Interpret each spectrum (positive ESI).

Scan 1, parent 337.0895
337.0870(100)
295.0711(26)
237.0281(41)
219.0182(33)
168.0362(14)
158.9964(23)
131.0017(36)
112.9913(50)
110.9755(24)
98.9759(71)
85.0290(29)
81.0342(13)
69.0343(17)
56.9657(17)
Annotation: Reads as calcium adduct ion (CaC8H22N2O8Na+). Energy setting: 27.5.

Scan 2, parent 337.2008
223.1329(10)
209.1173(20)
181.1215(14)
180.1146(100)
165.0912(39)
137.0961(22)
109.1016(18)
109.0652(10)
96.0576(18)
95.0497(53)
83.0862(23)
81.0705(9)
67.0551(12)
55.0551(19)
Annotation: Candidate ion formulas, none certain: C19H29O5+ (score 0.78, explains 86%). Assuming C19H29O5+: fragment formulas: 209.1173 C12H17O3+, 165.0912 C10H13O2+, 137.0961 C9H13O+, 95.0497 C6H7O+, 83.0862 C6H11+, 55.0551 C4H7+. Energy setting: 27.5.

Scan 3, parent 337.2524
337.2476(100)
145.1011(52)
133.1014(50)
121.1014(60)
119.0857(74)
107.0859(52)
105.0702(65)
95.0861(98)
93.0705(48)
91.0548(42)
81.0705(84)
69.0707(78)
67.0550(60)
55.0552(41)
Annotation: Small ions: 119.0857 C9H11+, 95.0861 C7H11+, 81.0705 C6H9+. Energy setting: 27.5.

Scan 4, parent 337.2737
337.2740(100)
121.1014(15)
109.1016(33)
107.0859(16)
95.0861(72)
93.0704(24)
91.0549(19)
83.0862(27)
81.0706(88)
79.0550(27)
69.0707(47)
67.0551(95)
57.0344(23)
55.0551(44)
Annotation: Peaks explained: 81.0706 C6H9+, 67.0551 C5H7+. Likely the lipid MG 18:2 (C21H38O4, [M+H-H2O]+). Energy setting: 27.5.

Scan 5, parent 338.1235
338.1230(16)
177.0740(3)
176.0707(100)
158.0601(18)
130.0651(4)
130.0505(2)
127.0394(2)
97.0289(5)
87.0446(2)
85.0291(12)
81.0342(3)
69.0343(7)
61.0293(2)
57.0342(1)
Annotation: Losses from the precursor: C6H10O5 to 176.0707, C6H12O6 to 158.0601. Ion C16H20NO7+, likely [M+H]+ of C16H19NO7; structure open. Likely class: Organooxygen compounds. Energy setting: 27.5.

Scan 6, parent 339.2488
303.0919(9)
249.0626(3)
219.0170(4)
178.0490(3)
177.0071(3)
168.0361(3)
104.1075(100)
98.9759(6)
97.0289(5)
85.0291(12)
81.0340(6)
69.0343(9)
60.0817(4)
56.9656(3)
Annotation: Small ions: 104.1075 C5H14NO+, 85.0291 C4H5O2+, 81.0340 C5H5O+. Commonly read as 104.1075 (choline), though other structures fit. Candidate ion formulas, none certain: C15H35N2O6+ (score 0.09, explains 38%). Energy setting: 27.5.

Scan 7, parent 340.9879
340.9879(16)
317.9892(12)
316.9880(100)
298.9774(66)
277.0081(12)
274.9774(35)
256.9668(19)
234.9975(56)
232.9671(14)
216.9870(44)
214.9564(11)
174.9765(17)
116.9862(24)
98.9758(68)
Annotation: Likely inorganic or metal-containing ion. Energy setting: 27.5.

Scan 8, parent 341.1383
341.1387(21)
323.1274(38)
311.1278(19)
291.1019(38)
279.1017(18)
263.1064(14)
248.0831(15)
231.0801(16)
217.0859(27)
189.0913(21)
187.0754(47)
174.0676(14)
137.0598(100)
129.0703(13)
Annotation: Losses from the precursor: H2O to 323.1274, CH2O to 311.1278. Fragment formulas: 311.1278 C19H19O4+, 291.1019 C19H15O3+, 217.0859 C13H13O3+, 189.0913 C12H13O2+, 187.0754 C12H11O2+, 137.0598 C8H9O2+. [M+H-H2O]+ of C20H22O6, probably pinoresinol, COc1cc(C2OCC3C(c4ccc(O)c(OC)c4)OCC23)ccc1O. Energy setting: 27.5.
Chance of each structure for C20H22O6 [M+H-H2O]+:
- pinoresinol, COc1cc(C2OCC3C(c4ccc(O)c(OC)c4)OCC23)ccc1O 71%
- COc1cc(C2c3cc(O)c(OC)cc3CC3C(O)OCC23)ccc1O 8%
- COc1cc(C2c3cc(O)c(OC)cc3C(O)C3COCC23)ccc1O 7%
- not listed 14%

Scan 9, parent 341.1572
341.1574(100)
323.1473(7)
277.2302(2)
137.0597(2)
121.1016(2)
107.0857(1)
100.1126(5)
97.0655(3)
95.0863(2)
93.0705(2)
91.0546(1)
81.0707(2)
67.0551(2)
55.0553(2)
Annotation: Losses from the precursor: H2O to 323.1473. Fragment formulas: 323.1473 C15H24NaO6+, 97.0655 C6H9O+, 95.0863 C7H11+, 81.0707 C6H9+, 67.0551 C5H7+, 55.0553 C4H7+. Tentative composition C15H26NaO7+. Energy setting: 27.5.

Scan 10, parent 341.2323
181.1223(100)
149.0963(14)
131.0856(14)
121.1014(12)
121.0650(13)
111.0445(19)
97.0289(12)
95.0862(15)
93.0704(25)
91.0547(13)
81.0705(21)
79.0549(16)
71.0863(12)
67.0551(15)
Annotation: Fragments: 181.1223 C11H17O2+, 111.0445 C6H7O2+, 93.0704 C7H9+, 81.0705 C6H9+. Ion C19H33O5+, likely [M+H]+ of C19H32O5; structure open. Energy setting: 27.5.

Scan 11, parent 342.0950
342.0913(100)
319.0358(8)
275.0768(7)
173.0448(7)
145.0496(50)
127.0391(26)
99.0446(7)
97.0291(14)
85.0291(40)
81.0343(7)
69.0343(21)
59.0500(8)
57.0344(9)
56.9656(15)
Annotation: Small ions: 127.0391 C6H7O3+, 97.0291 C5H5O2+, 85.0291 C4H5O2+. Candidate ion formulas, none certain: C11H21NO9P+ (score 0.36, explains 57%). Energy setting: 27.5.

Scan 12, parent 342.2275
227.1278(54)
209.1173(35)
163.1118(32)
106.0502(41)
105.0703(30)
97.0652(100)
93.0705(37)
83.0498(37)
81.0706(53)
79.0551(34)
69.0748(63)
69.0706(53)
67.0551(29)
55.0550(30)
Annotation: Main product ions: 227.1278 C12H19O4+, 97.0652 C6H9O+, 81.0706 C6H9+, 69.0706 C5H9+. Tentative composition C18H32NO5+. Energy setting: 27.5.

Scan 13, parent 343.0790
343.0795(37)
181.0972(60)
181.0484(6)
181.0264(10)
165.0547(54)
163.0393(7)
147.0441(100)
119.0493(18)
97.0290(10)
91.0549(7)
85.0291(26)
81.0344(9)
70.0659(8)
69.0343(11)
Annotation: Main product ions: 165.0547 C9H9O3+, 147.0441 C9H7O2+, 119.0493 C8H7O+, 97.0290 C5H5O2+, 85.0291 C4H5O2+, 69.0343 C4H5O+. Ion C16H16NaO7+, likely [M+Na]+ of C16H16O7; structure open. Energy setting: 27.5.
Chance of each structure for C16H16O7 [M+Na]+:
- O=C(C=Cc1ccc(O)cc1)OC1CC(C(=O)O)=CC(O)C1O 18%
- 3-p-Coumaroyl-1,5-quinolactone, O=C(C=Cc1ccc(O)cc1)OC1CC2(O)CC(OC2=O)C1O 4%
- not listed 78%

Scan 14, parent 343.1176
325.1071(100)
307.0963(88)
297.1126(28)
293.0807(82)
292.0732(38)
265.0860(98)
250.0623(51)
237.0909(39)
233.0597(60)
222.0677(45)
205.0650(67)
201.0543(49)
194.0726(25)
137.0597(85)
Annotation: Losses from the precursor: H2O to 325.1071, 2 H2O to 307.0963, CH2O2 to 297.1126. Fragments: 325.1071 C19H17O5+, 307.0963 C19H15O4+, 265.0860 C17H13O3+, 137.0597 C8H9O2+. [M+H]+ of C19H18O6; a weak lead is Decarboxylated 8,5'-diferulic acid, COc1cc(C=Cc2cc(C=CC(=O)O)cc(OC)c2O)ccc1O or something close to it. Energy setting: 27.5.
Chance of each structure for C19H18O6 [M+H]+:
- Decarboxylated 8,5'-diferulic acid, COc1cc(C=Cc2cc(C=CC(=O)O)cc(OC)c2O)ccc1O 8%
- COc1cc(C=Cc2cc(O)c(OC)cc2C=CC(=O)O)ccc1O 8%
- not listed 84%

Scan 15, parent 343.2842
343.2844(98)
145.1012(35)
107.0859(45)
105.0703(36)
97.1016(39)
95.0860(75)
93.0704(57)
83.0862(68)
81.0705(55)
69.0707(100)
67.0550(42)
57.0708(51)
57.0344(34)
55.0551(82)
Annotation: Main product ions: 95.0860 C7H11+, 83.0862 C6H11+, 69.0707 C5H9+, 55.0551 C4H7+. Tentatively the lipid MG 17:1 (C20H38O4, [M+H]+). Energy setting: 27.5.

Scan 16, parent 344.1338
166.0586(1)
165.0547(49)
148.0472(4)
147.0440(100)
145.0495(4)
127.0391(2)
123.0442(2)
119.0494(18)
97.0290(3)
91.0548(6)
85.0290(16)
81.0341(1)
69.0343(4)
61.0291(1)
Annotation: Fragments: 165.0547 C9H9O3+, 147.0440 C9H7O2+, 119.0494 C8H7O+, 85.0290 C4H5O2+. [M+NH4]+ of C15H18O8; a weak lead is Coumaroyl Hexoside, O=C(C=Cc1ccc(O)cc1)OC1OC(CO)C(O)C(O)C1O or something close to it. Energy setting: 27.5.
Chance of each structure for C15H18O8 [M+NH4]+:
- Coumaroyl Hexoside, O=C(C=Cc1ccc(O)cc1)OC1OC(CO)C(O)C(O)C1O 55%
- O=C(C=Cc1ccccc1O)OC1OC(CO)C(O)C(O)C1O 5%
- O=C(C=Cc1ccc(O)cc1)OCC1OC(O)C(O)C(O)C1O 4%
- O=C(O)C=Cc1ccc(OC2OC(CO)C(O)C(O)C2O)cc1 4%
- not listed 32%

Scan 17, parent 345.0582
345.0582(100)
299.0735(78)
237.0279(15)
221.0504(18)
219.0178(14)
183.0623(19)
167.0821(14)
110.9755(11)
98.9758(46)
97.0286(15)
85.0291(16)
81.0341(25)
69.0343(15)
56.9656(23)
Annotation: Small ions: 97.0286 C5H5O2+, 85.0291 C4H5O2+, 81.0341 C5H5O+. Energy setting: 27.5.

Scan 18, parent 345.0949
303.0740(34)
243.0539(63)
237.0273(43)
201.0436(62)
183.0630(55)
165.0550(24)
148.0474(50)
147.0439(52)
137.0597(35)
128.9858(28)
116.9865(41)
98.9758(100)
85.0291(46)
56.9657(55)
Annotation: Small ions: 85.0291 C4H5O2+. Energy setting: 27.5.

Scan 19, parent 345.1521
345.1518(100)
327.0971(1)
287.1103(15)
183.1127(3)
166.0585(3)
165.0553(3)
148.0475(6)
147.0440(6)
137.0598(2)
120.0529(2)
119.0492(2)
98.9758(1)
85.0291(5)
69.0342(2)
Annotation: Small ions: 85.0291 C4H5O2+, 69.0342 C4H5O+. Energy setting: 27.5.

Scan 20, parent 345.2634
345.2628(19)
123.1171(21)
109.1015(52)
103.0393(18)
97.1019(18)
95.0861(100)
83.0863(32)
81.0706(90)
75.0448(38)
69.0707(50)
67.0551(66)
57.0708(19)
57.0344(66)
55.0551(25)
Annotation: Fragments: 109.1015 C8H13+, 95.0861 C7H11+, 81.0706 C6H9+, 69.0707 C5H9+, 67.0551 C5H7+, 57.0344 C3H5O+. Tentatively the lipid MG 16:1;O (C19H36O5, [M+H]+). Energy setting: 27.5.

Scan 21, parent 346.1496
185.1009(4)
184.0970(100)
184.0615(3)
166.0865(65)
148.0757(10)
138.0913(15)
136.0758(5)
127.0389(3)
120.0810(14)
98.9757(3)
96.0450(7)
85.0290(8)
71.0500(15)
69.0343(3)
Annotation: Losses from the precursor: C6H10O5 to 184.0970, C6H12O6 to 166.0865. Peaks explained: 184.0970 C9H14NO3+, 166.0865 C9H12NO2+. Ion C15H24NO8+, likely [M+H]+ of C15H23NO8; structure open. Energy setting: 27.5.

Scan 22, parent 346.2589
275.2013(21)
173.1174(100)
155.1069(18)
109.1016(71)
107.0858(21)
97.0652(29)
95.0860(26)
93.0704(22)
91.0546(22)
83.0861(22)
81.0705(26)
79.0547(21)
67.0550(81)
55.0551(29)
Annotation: Main product ions: 173.1174 C9H17O3+, 109.1016 C8H13+, 97.0652 C6H9O+, 67.0550 C5H7+. Ion C18H36NO5+, likely [M+NH4]+ of C18H32O5; structure open. Energy setting: 27.5.

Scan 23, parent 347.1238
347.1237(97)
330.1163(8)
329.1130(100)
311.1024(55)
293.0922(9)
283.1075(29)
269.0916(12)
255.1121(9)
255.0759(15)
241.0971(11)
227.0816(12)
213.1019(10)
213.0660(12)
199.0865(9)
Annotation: Losses from the precursor: H2O to 329.1130, 2 H2O to 311.1024, CH2O2 + H2O to 283.1075. Fragments: 329.1130 C17H17N2O5+, 311.1024 C17H15N2O4+, 227.0816 C13H11N2O2+, 213.0660 C12H9N2O2+. Ion C17H19N2O6+, likely [M+H]+ of C17H18N2O6; structure open. Energy setting: 27.5.
Chance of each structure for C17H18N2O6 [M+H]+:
- O=Cc1cc(CCC(=O)O)c(Cc2[nH]c(C=O)cc2CCC(=O)O)[nH]1 20%
- not listed 80%

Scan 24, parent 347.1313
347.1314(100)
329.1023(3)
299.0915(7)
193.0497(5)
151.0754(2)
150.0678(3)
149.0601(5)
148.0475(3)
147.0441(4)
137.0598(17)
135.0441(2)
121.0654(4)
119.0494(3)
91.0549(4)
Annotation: Small ions: 121.0654 C8H9O+, 91.0549 C7H7+. Commonly read as 91.0549 (benzyl or tropylium), though other structures fit. Energy setting: 27.5.

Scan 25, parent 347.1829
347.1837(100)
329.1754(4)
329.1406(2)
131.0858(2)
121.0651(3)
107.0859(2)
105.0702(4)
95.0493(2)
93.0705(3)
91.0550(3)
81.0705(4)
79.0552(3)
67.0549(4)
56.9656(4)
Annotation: Peaks explained: 121.0651 C8H9O+, 105.0702 C8H9+, 93.0705 C7H9+, 81.0705 C6H9+, 79.0552 C6H7+, 67.0549 C5H7+. Tentative composition C18H28NaO5+. Energy setting: 27.5.

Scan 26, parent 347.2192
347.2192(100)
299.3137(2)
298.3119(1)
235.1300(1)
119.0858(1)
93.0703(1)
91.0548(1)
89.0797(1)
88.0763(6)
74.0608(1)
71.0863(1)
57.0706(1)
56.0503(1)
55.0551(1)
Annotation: Small ions: 119.0858 C9H11+, 88.0763 C4H10NO+, 74.0608 C3H8NO+. Energy setting: 27.5.

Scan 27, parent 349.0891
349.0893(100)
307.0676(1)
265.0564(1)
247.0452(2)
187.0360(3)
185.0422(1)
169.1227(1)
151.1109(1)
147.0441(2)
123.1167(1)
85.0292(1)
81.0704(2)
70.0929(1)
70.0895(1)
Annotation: Losses from the precursor: C6H10O5 to 187.0360. Small ions: 123.1167 C9H15+, 85.0292 C4H5O2+, 81.0704 C6H9+. Energy setting: 27.5.

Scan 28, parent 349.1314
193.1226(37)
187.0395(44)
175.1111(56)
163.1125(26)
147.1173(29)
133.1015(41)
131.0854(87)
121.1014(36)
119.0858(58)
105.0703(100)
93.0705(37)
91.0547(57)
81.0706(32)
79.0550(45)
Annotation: Small ions: 131.0854 C10H11+, 119.0858 C9H11+, 105.0703 C8H9+. Candidate ion formulas, none certain: C15H25O7S+ (score 0.36, explains 87%); C18H22ClN2O3+ (score 0.09, explains 90%). Energy setting: 27.5.

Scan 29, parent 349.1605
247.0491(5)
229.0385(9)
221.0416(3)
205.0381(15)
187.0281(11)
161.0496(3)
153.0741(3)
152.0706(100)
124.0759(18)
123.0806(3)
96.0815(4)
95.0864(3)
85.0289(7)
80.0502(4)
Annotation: Peaks explained: 152.0706 C8H10NO2+, 124.0759 C7H10NO+, 85.0289 C4H5O2+. Ion C14H25N2O8+, likely [M+NH4]+ of C14H21NO8; structure open. Energy setting: 27.5.
Chance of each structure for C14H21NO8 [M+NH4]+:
- Pyridoxine + O-Hex, Cc1ncc(COC2OC(CO)C(O)C(O)C2O)c(CO)c1O 10%
- not listed 90%

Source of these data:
Source given for the study: Lygodium japonicum
Instrument: Q Exactive
Dataset: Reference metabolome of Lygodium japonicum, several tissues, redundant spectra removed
